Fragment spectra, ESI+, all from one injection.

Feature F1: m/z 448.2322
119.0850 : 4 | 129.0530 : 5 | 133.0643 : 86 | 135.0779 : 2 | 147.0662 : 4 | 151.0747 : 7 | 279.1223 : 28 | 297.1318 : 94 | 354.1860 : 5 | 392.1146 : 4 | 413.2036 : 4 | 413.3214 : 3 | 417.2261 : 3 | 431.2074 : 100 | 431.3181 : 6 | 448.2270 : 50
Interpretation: No confident formula. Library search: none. Retention 44 s.

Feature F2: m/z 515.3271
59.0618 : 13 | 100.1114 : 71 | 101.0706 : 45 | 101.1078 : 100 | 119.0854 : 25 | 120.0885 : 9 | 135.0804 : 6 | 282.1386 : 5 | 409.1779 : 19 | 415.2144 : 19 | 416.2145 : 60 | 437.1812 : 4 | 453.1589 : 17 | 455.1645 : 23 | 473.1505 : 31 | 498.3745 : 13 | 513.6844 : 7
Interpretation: Low-mass fragments fit 119.0854 C9H11+, 101.1078 C5H13N2+, 101.0706 C4H9N2O+, 100.1114 C6H14N+. No confident formula. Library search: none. Retention 47 s.

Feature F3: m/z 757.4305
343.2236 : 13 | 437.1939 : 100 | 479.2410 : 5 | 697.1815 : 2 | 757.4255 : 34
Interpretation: Tentative formulas, best first: C39H66O12P+ (86% of fragment height). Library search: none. Retention 52 s.

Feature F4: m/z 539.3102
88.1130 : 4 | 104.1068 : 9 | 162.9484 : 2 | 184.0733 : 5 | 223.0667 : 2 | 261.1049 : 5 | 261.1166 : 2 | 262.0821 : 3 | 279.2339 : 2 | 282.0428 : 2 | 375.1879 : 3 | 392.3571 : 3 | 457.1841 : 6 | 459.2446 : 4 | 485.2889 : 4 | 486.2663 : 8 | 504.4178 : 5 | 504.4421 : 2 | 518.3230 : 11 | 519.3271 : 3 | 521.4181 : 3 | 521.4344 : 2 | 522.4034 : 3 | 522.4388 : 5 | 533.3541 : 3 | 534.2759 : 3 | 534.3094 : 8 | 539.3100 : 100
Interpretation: Low-mass fragments fit 104.1068 C5H14NO+, 88.1130 C5H14N+. No confident formula. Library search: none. Retention 104 s.

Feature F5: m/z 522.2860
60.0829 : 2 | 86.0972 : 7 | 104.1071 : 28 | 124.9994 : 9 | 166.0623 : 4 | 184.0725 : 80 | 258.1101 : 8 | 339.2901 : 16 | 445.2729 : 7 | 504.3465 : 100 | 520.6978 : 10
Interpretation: Low-mass fragments fit 104.1071 C5H14NO+, 86.0972 C5H12N+. No confident formula. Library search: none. Retention 112 s.

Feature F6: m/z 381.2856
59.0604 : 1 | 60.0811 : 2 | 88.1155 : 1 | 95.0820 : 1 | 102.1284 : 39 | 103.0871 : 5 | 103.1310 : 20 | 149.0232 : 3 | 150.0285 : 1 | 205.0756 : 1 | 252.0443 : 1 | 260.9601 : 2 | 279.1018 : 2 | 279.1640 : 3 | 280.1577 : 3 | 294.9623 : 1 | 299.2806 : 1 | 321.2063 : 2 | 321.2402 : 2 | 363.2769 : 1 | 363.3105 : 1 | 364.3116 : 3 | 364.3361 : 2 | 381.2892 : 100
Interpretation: Low-mass fragments fit 103.0871 C4H11N2O+, 102.1284 C6H16N+. No confident formula. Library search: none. Retention 172 s.

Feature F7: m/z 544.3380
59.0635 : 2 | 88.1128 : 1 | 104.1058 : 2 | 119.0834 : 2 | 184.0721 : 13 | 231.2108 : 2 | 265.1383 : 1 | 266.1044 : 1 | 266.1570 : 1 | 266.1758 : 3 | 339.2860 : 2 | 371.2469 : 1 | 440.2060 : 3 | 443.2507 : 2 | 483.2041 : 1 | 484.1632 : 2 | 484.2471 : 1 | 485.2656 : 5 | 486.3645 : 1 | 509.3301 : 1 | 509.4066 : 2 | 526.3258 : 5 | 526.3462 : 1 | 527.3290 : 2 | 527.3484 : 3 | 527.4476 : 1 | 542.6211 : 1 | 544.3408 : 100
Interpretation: Tentative composition C26H52NNaO7P+. Retention 188 s.
Assigned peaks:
- m/z 544.3408 C26H52NNaO7P+ precursor
- m/z 526.3258 C26H50NNaO6P+ loss of H2O
- m/z 485.2656 C23H43NaO7P+ loss of C3H9N
- m/z 443.2507 C21H41NaO6P+
- m/z 339.2860 C19H40NaO3+
- m/z 266.1758 C15H24NO3+
- m/z 231.2108 C17H27+
- m/z 104.1058 C5H14NO+
- m/z 88.1128 C5H14N+

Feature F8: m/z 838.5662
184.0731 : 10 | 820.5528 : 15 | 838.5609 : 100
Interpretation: Likely formula C46H80NO10P ([M+H]+, ion C46H81NO10P+). Retention 216 s.
Assigned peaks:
- m/z 838.5609 C46H81NO10P+ precursor
- m/z 820.5528 C46H79NO9P+ loss of H2O
- m/z 184.0731 C5H15NO4P+

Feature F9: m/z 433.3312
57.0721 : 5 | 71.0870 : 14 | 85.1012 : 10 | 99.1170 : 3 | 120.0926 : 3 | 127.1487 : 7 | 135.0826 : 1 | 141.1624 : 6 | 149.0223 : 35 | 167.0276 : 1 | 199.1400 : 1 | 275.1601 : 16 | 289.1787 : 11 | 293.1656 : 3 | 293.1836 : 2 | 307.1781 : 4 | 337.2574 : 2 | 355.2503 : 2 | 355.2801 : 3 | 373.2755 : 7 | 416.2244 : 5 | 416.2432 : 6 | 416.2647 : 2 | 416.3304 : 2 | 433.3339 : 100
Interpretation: Likely formula C27H44O4 ([M+H]+, ion C27H45O4+). Retention 317 s.
Chance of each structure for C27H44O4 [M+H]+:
- 2-O-decyl 1-O-nonyl benzene-1,2-dicarboxylate, CCCCCCCCCCOC(=O)c1ccccc1C(=O)OCCCCCCCCC, p=30%
- CC(C)CCCCCCCOC(=O)c1ccccc1C(=O)OCCCCCCC(C)C, p=3%
- CC(CCCOC(=O)c1ccccc1C(=O)OCCC(C)CC(C)(C)C)CC(C)(C)C (in silico), p=3%
- other, p=64%
Assigned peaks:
- m/z 433.3339 C27H45O4+ precursor
- m/z 373.2755 C24H37O3+ loss of C3H8O
- m/z 289.1787 C18H25O3+
- m/z 149.0223 C8H5O3+
- m/z 141.1624 C10H21+
- m/z 127.1487 C9H19+
- m/z 99.1170 C7H15+
- m/z 85.1012 C6H13+

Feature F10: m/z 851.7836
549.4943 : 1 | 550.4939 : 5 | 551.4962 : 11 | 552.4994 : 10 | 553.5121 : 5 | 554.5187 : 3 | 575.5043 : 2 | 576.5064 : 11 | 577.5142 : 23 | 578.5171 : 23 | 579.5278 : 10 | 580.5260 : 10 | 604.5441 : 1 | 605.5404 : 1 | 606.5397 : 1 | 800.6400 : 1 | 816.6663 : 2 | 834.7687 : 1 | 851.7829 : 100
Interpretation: Tentative composition C52H103N2O6+. Another ion of the same compound would help confirm this. Retention 626 s.
Assigned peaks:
- m/z 851.7829 C52H103N2O6+ precursor
- m/z 580.5260 C36H70NO4+
- m/z 578.5171 C36H68NO4+
- m/z 552.4994 C34H66NO4+
- m/z 549.4943 C34H65N2O3+

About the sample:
Sample origin: Mus musculus
Study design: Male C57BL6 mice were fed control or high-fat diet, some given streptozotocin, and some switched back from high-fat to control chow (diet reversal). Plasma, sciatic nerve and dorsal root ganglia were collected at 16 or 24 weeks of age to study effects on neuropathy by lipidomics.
Sample: strain: C57BL/6; time: 24 weeks of age; material: plasma; treatment: high-fat diet plus streptozotocin, diet reversed to control
Project: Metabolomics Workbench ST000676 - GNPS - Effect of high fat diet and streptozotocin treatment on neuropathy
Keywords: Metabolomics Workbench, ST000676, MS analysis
